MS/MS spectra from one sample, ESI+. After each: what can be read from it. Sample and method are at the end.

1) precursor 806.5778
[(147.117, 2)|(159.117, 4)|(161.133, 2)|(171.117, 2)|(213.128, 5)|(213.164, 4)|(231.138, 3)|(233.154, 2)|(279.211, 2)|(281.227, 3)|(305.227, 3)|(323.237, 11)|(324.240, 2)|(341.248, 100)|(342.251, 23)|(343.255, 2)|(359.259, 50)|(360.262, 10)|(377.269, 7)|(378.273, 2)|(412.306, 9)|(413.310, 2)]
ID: Tentative composition C46H80NO10+. This ion alone may not settle the call. Estimated probability 0.88. RT 3.8 min.
Peak assignments: 159.117 C12H15+; 213.128 C15H17O+; 323.237 C23H31O+; 341.248 C23H33O2+; 359.259 C23H35O3+; 377.269 C23H37O4+; 412.306 C23H42NO5+

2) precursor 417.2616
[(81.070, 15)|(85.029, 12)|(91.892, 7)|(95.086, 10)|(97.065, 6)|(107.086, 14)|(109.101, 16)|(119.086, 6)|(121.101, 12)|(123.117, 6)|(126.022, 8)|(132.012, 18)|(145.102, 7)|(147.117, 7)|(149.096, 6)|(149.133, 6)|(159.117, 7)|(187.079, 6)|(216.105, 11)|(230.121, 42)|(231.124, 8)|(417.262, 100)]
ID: Ion formula C23H38NaO5+; adduct and structure open. Class: Steroids and steroid derivatives. This ion alone may not settle the call. Estimated probability 0.97. RT 3.9 min.
Peak assignments: 81.070 C6H9+; 85.029 C4H5O2+; 95.086 C7H11+; 97.065 C6H9O+; 107.086 C8H11+; 109.101 C8H13+; 119.086 C9H11+; 123.117 C9H15+; 145.102 C11H13+; 147.117 C11H15+; 149.096 C10H13O+; 149.133 C11H17+; 159.117 C12H15+; 417.262 C23H38NaO5+ (precursor)

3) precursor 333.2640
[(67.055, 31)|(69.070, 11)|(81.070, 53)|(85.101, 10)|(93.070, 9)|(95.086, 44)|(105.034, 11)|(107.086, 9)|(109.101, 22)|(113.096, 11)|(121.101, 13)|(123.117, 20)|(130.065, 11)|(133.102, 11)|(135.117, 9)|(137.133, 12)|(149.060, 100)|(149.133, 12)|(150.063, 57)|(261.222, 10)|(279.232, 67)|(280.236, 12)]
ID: Ion formula C18H37O5+; adduct and structure open. Estimated probability 1.00. RT 3.9 min.
Peak assignments: 67.055 C5H7+; 69.070 C5H9+; 81.070 C6H9+; 85.101 C6H13+; 93.070 C7H9+; 95.086 C7H11+; 105.034 C7H5O+; 107.086 C8H11+; 109.101 C8H13+; 113.096 C7H13O+; 123.117 C9H15+; 133.102 C10H13+; 135.117 C10H15+ (C8H22O5 lost); 137.133 C10H17+ (C8H20O5 lost); 149.133 C11H17+ (C7H20O5 lost); 261.222 C18H29O+ (H8O4 lost); 279.232 C18H31O2+ (3 H2O lost)

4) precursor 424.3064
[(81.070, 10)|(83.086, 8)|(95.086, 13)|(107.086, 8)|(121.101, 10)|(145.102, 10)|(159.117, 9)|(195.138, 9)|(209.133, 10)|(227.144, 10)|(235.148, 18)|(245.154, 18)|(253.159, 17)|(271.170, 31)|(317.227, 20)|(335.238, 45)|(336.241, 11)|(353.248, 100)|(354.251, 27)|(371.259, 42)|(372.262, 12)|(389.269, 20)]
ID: [M+NH4]+ of C24H38O5; best candidate, uncertain: 7-Ketodeoxycholic acid, CC(CCC(=O)O)C1CCC2C3C(=O)CC4CC(O)CCC4(C)C3CC(O)C12C. Class: Steroids and steroid derivatives. Estimated probability 0.65. RT 3.9 min.
Chance of each structure for C24H38O5 [M+NH4]+: 7-Ketodeoxycholic acid, CC(CCC(=O)O)C1CCC2C3C(=O)CC4CC(O)CCC4(C)C3CC(O)C12C, p=0.65; other, p=0.35
Peak assignments: 81.070 C6H9+; 83.086 C6H11+; 95.086 C7H11+; 107.086 C8H11+; 145.102 C11H13+; 159.117 C12H15+; 195.138 C12H19O2+; 209.133 C16H17+; 227.144 C16H19O+ (C8H23NO4 lost); 335.238 C24H31O+ (H11NO4 lost); 353.248 C24H33O2+ (H9NO3 lost); 371.259 C24H35O3+ (2 H2O + NH3 lost); 389.269 C24H37O4+ (H2O + NH3 lost)

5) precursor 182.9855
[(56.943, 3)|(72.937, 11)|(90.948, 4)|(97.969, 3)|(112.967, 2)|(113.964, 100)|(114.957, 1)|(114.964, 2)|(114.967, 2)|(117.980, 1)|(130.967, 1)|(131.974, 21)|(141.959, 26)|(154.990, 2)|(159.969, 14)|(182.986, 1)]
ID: Likely inorganic or metal-containing ion. Estimated probability 0.80. RT 3.9 min.

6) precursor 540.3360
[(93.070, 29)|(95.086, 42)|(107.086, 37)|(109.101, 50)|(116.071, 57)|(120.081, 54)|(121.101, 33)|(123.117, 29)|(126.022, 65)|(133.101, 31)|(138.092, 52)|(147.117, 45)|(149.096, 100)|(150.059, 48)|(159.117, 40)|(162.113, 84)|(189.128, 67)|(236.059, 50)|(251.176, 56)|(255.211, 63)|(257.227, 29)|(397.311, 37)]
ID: Tentative composition C29H50NO6S+. This ion alone may not settle the call. Estimated probability 0.66. RT 3.9 min.
Peak assignments: 93.070 C7H9+; 95.086 C7H11+; 107.086 C8H11+; 109.101 C8H13+; 116.071 C5H10NO2+; 120.081 C8H10N+; 123.117 C9H15+; 126.022 C2H8NO3S+; 133.101 C10H13+; 138.092 C8H12NO+; 147.117 C11H15+; 149.096 C10H13O+; 150.059 C5H12NO2S+; 159.117 C12H15+; 162.113 C7H16NO3+; 189.128 C13H17O+; 236.059 C8H14NO5S+; 255.211 C19H27+; 257.227 C19H29+; 397.311 C27H41O2+ (C2H9NO4S lost)

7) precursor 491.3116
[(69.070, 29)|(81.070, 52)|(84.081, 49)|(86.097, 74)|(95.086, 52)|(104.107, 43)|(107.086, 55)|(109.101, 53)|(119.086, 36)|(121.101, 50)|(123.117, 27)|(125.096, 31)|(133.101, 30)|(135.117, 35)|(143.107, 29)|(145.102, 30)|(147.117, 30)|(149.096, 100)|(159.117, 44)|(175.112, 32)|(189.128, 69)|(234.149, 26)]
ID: Tentative composition C27H43N2O6+. This scan alone may not settle the call. Estimated probability 0.76. RT 3.9 min.
Peak assignments: 69.070 C5H9+; 81.070 C6H9+; 84.081 C5H10N+; 86.097 C5H12N+; 95.086 C7H11+; 104.107 C5H14NO+; 107.086 C8H11+; 109.101 C8H13+; 119.086 C9H11+; 123.117 C9H15+; 125.096 C8H13O+; 133.101 C10H13+; 135.117 C10H15+; 143.107 C8H15O2+; 145.102 C11H13+; 147.117 C11H15+; 149.096 C10H13O+; 159.117 C12H15+; 175.112 C12H15O+; 189.128 C13H17O+; 234.149 C14H20NO2+

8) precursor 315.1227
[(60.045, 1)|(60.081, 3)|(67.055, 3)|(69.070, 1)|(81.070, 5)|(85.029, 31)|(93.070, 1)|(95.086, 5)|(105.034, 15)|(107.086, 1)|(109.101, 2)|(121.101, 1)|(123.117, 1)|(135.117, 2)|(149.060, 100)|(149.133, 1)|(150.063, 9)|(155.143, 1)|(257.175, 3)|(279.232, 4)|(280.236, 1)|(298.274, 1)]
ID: [M+H]+ of C18H18O5, probably Diethylene glycol dibenzoate, O=C(OCCOCCOC(=O)c1ccccc1)c1ccccc1. Estimated probability 0.80. RT 3.9 min.
Chance of each structure for C18H18O5 [M+H]+: Diethylene glycol dibenzoate, O=C(OCCOCCOC(=O)c1ccccc1)c1ccccc1, p=0.80; other, p=0.20
Peak assignments: 81.070 C6H9+; 85.029 C4H5O2+; 95.086 C7H11+; 105.034 C7H5O+ benzoyl; 149.060 C9H9O2+ (C9H10O3 lost)

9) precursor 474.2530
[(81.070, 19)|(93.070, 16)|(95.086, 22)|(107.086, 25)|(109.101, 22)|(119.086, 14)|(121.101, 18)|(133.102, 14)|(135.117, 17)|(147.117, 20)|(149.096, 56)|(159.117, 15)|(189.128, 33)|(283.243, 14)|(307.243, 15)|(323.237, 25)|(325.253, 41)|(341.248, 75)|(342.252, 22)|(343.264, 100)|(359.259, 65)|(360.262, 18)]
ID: Low-mass fragments fit 159.117 C12H15+, 149.096 C10H13O+, 147.117 C11H15+, 135.117 C10H15+, 133.102 C10H13+, 119.086 C9H11+, 109.101 C8H13+, 107.086 C8H11+, 95.086 C7H11+, 93.070 C7H9+, 81.070 C6H9+. RT 3.9 min.

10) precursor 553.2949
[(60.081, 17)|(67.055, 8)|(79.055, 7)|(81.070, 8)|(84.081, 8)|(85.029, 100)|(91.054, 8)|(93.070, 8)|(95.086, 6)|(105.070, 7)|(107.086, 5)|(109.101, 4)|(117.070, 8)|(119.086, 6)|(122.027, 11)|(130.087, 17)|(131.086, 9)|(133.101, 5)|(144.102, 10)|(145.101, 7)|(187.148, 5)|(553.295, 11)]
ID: Ranked ion formulas (unconfirmed): C28H45N2O7S+, score 0.67. Assuming C28H45N2O7S+: assigned ions: 187.148 C14H19+, 145.101 C11H13+, 144.102 C7H14NO2+, 133.101 C10H13+, 131.086 C10H11+, 130.087 C6H12NO2+, 122.027 C3H8NO2S+, 119.086 C9H11+, 117.070 C9H9+, 109.101 C8H13+, 107.086 C8H11+, 105.070 C8H9+, 95.086 C7H11+, 93.070 C7H9+, 91.054 C7H7+, 85.029 C4H5O2+, 84.081 C5H10N+, 81.070 C6H9+, 79.055 C6H7+, 67.055 C5H7+, 60.081 C3H10N+. RT 3.9 min.

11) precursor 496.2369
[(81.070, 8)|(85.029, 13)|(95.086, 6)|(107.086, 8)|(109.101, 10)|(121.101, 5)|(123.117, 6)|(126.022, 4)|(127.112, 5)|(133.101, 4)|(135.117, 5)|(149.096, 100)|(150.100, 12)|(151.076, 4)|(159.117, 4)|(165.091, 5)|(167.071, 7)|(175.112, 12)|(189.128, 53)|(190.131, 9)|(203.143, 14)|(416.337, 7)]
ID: Low-mass fragments fit 167.071 C9H11O3+, 165.091 C10H13O2+, 149.096 C10H13O+, 135.117 C10H15+, 127.112 C8H15O+, 123.117 C9H15+, 109.101 C8H13+, 107.086 C8H11+, 95.086 C7H11+, 85.029 C4H5O2+, 81.070 C6H9+. Ranked ion formulas (unconfirmed): C28H35ClN3O3+, score 0.21. RT 3.9 min.

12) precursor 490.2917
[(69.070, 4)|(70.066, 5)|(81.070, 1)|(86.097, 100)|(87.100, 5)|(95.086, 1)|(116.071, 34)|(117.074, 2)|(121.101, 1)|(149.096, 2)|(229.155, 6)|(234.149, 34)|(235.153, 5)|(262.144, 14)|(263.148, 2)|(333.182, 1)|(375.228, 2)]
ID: Tentative composition C26H40N3O6+. Class: Carboxylic acids and derivatives. Estimated probability 0.86. RT 3.9 min.
Peak assignments: 69.070 C5H9+; 70.066 C4H8N+; 86.097 C5H12N+; 116.071 C5H10NO2+; 229.155 C11H21N2O3+; 234.149 C14H20NO2+; 262.144 C15H20NO3+

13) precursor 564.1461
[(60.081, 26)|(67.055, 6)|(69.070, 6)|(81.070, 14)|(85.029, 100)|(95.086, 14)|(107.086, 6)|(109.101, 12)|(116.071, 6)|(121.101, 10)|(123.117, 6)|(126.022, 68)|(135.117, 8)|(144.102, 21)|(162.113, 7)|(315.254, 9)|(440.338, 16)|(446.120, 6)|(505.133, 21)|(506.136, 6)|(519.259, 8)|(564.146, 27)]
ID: Low-mass fragments fit 162.113 C7H16NO3+, 144.102 C7H14NO2+, 135.117 C10H15+, 123.117 C9H15+, 116.071 C5H10NO2+, 109.101 C8H13+, 107.086 C8H11+, 95.086 C7H11+, 85.029 C4H5O2+, 81.070 C6H9+, 69.070 C5H9+, 67.055 C5H7+, 60.081 C3H10N+. Commonly read as 85.029 (the acylcarnitine marker), though other structures fit. RT 3.9 min.

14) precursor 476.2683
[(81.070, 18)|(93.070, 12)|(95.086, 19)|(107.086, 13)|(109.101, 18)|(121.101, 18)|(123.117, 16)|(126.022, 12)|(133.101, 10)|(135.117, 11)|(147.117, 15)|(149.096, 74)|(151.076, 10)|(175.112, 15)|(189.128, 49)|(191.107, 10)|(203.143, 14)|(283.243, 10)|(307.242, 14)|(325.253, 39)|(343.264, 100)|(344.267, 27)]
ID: C23H42NO7S+; most likely C23H38O7S as [M+NH4]+. No structure assigned. Class: Steroids and steroid derivatives. This scan alone may not settle the call. Estimated probability 0.88. RT 3.9 min.
Chance of each structure for C23H38O7S [M+NH4]+: CC(CC(=O)O)C1CCC2C3C(O)CC4CC(OS(=O)(=O)O)CCC4(C)C3CCC12C (in silico), p=0.05; CC(CC(=O)O)C1CCC2C3C(OS(=O)(=O)O)CC4CC(O)CCC4(C)C3CCC12C (in silico), p=0.05; Deoxycholic acid 3-sulfate, CC(CCC(=O)O)C1CCC2C3CCC4CC(OS(=O)(=O)O)CCC4(C)C3CC(O)C12, p=0.03; other, p=0.87
Peak assignments: 81.070 C6H9+; 93.070 C7H9+; 95.086 C7H11+; 107.086 C8H11+; 109.101 C8H13+; 123.117 C9H15+; 133.101 C10H13+; 135.117 C10H15+; 147.117 C11H15+; 149.096 C10H13O+; 151.076 C9H11O2+; 175.112 C12H15O+; 189.128 C13H17O+; 191.107 C12H15O2+; 203.143 C14H19O+; 283.243 C21H31+ (C2H11NO7S lost)

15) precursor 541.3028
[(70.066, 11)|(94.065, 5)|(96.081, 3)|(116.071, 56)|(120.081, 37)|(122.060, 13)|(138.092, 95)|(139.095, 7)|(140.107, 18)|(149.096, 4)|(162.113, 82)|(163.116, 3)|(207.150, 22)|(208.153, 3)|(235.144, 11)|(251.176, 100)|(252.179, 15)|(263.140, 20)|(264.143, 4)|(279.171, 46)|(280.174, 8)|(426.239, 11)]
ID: Tentative composition C29H41N4O6+. This scan alone may not settle the call. Estimated probability 0.73. RT 4.0 min.
Peak assignments: 70.066 C4H8N+; 94.065 C6H8N+; 116.071 C5H10NO2+; 120.081 C8H10N+; 122.060 C7H8NO+; 138.092 C8H12NO+; 140.107 C8H14NO+; 162.113 C7H16NO3+; 207.150 C12H19N2O+; 235.144 C13H19N2O2+; 251.176 C14H23N2O2+; 263.140 C14H19N2O3+; 279.171 C15H23N2O3+; 426.239 C24H32N3O4+ (C5H9NO2 lost)

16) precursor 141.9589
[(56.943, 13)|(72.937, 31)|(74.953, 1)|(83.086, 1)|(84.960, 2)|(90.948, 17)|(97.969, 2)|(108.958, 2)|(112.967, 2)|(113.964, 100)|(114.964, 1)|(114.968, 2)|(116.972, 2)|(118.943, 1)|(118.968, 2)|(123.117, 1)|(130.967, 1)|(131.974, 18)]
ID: Likely inorganic or metal-containing ion. Estimated probability 0.80. RT 4.0 min.

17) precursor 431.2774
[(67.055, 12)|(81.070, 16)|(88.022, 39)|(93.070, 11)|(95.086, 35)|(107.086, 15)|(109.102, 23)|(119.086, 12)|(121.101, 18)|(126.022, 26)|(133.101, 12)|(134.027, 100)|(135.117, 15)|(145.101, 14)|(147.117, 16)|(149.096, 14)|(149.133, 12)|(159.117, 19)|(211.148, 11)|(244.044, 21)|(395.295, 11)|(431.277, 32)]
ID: Tentative composition C24H40NaO5+. Class: Steroids and steroid derivatives. Estimated probability 0.70. RT 4.0 min.
Peak assignments: 67.055 C5H7+; 81.070 C6H9+; 93.070 C7H9+; 95.086 C7H11+; 107.086 C8H11+; 109.102 C8H13+; 119.086 C9H11+; 133.101 C10H13+; 135.117 C10H15+; 145.101 C11H13+; 147.117 C11H15+; 149.096 C10H13O+; 149.133 C11H17+; 159.117 C12H15+; 211.148 C16H19+; 431.277 C24H40NaO5+ (precursor)

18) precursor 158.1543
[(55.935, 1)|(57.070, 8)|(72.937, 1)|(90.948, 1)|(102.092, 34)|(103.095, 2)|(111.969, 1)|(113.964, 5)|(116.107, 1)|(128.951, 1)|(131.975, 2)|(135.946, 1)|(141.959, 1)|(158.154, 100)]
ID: Ion formula C9H20NO+; adduct and structure open. This scan alone may not settle the call. Estimated probability 0.98. RT 4.0 min.
Peak assignments: 57.070 C4H9+ (C5H11NO lost); 102.092 C5H12NO+ (C4H8 lost); 158.154 C9H20NO+ (precursor)

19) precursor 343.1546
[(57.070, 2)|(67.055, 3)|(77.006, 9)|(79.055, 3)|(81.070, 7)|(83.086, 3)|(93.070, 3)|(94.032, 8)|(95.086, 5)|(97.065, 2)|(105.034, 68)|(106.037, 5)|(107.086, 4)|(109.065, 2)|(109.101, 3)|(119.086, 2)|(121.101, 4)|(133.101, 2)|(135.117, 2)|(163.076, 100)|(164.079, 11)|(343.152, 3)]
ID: [M+H]+ of C20H22O5; best candidate, uncertain: Di(propylene glycol) dibenzoate, CC(COCC(C)OC(=O)c1ccccc1)OC(=O)c1ccccc1. Class: Benzene and substituted derivatives. Estimated probability 0.58. RT 4.0 min.
Chance of each structure for C20H22O5 [M+H]+: Di(propylene glycol) dibenzoate, CC(COCC(C)OC(=O)c1ccccc1)OC(=O)c1ccccc1, p=0.58; 2-(2-benzoyloxypropoxy)propyl benzoate, CC(COC(=O)c1ccccc1)OCC(C)OC(=O)c1ccccc1, p=0.11; 3-(3-benzoyloxypropoxy)propyl benzoate, O=C(OCCCOCCCOC(=O)c1ccccc1)c1ccccc1, p=0.10; 2-(1-benzoyloxypropan-2-yloxy)propyl benzoate, CC(COC(=O)c1ccccc1)OC(C)COC(=O)c1ccccc1, p=0.09; other, p=0.12
Peak assignments: 81.070 C6H9+; 95.086 C7H11+; 105.034 C7H5O+; 163.076 C10H11O2+ (C10H12O3 lost); 343.152 C20H23O5+ (precursor)

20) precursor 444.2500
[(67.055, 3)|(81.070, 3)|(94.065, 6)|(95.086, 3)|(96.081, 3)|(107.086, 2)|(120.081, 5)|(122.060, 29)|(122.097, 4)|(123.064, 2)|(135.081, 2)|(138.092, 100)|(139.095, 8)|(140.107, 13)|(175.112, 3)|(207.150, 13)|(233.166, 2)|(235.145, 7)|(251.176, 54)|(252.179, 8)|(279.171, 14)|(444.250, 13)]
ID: Ranked ion formulas (unconfirmed): C24H34N3O5+, score 0.77. If right, neutral C24H33N3O5, [M+H]+. Assuming C24H34N3O5+: fragments: 279.171 C15H23N2O3+, 251.176 C14H23N2O2+, 235.145 C13H19N2O2+, 207.150 C12H19N2O+, 140.107 C8H14NO+, 138.092 C8H12NO+, 122.060 C7H8NO+, 120.081 C8H10N+, 94.065 C6H8N+. RT 4.0 min.

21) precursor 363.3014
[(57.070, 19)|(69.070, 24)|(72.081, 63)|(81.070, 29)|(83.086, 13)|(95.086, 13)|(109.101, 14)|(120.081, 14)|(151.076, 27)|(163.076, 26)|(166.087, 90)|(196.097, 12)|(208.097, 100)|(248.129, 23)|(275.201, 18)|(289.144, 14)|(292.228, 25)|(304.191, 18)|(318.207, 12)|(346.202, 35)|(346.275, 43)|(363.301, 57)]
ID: Tentative composition C22H39N2O2+. Estimated probability 0.74. RT 4.0 min.
Peak assignments: 57.070 C4H9+; 69.070 C5H9+; 72.081 C4H10N+; 81.070 C6H9+; 83.086 C6H11+; 95.086 C7H11+; 109.101 C8H13+; 120.081 C8H10N+; 151.076 C9H11O2+; 163.076 C10H11O2+; 166.087 C9H12NO2+ (C13H27N lost); 275.201 C18H27O2+ (C4H12N2 lost); 292.228 C18H30NO2+ (C4H9N lost); 346.275 C22H36NO2+ (NH3 lost); 363.301 C22H39N2O2+ (precursor)

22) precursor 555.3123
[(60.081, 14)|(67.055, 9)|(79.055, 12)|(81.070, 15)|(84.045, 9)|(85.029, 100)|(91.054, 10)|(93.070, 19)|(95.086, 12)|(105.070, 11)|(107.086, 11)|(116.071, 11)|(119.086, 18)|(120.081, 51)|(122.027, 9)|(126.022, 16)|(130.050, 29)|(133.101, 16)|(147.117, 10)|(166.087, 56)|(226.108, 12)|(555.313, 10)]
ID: Low-mass fragments fit 166.087 C9H12NO2+, 147.117 C11H15+, 133.101 C10H13+, 130.050 C5H8NO3+, 120.081 C8H10N+, 119.086 C9H11+, 116.071 C5H10NO2+, 107.086 C8H11+, 105.070 C8H9+, 95.086 C7H11+, 93.070 C7H9+, 91.054 C7H7+, 85.029 C4H5O2+, 84.045 C4H6NO+, 81.070 C6H9+, 79.055 C6H7+, 67.055 C5H7+, 60.081 C3H10N+. Commonly read as 120.081 (phenylalanine immonium), 85.029 (the acylcarnitine marker), though other structures fit. RT 4.0 min.

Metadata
Organism or sample type: Mus musculus
Mass spectrometer: Q Exactive
Material: feces
Method: C18 positive mode DDA Q Exactive
Title: Maternal Infant Mouse Antibiotics
Accession: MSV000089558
